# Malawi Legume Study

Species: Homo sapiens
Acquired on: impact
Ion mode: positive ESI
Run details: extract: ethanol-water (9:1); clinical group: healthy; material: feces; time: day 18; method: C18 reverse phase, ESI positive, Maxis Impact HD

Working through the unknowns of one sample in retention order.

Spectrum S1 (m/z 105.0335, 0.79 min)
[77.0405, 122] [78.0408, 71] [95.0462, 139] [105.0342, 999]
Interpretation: Tentative composition C7H5O+. A better scan would help confirm this.

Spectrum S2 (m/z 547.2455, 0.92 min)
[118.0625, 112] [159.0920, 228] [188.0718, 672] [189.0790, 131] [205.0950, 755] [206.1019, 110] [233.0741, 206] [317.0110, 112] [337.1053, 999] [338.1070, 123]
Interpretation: Fragments with one fitting formula: 159.0920 C10H11N2+. Possible markers: 159.0920 (tryptophan immonium).

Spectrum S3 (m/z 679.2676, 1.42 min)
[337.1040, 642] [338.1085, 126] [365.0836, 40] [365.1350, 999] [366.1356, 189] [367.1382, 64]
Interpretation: Formula candidates: C27H43N4O16+ (86% of fragment height).

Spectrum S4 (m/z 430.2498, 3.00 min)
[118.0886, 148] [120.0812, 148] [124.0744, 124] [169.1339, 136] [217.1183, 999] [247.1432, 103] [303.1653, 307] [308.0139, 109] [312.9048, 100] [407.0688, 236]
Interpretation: Fragments with one fitting formula: 169.1339 C9H17N2O+, 120.0812 C8H10N+.

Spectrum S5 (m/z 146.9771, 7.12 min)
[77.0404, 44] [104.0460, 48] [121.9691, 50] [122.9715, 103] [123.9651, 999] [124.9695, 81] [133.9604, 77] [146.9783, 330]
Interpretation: Likely inorganic or metal-containing ion. Confidence 0.80.

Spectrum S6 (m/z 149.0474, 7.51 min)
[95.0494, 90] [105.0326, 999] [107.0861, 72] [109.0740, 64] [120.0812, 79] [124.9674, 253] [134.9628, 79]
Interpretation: Fragments with one fitting formula: 95.0494 C6H7O+.

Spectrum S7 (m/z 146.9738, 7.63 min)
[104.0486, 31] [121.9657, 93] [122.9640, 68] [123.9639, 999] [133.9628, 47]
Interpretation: Likely inorganic or metal-containing ion. Confidence 0.80.

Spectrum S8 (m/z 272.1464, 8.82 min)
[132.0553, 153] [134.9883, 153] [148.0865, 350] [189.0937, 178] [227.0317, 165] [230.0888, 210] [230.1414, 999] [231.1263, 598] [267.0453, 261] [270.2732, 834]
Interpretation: Fragments with one fitting formula: 148.0865 C8H10N3+, 132.0553 C7H6N3+.
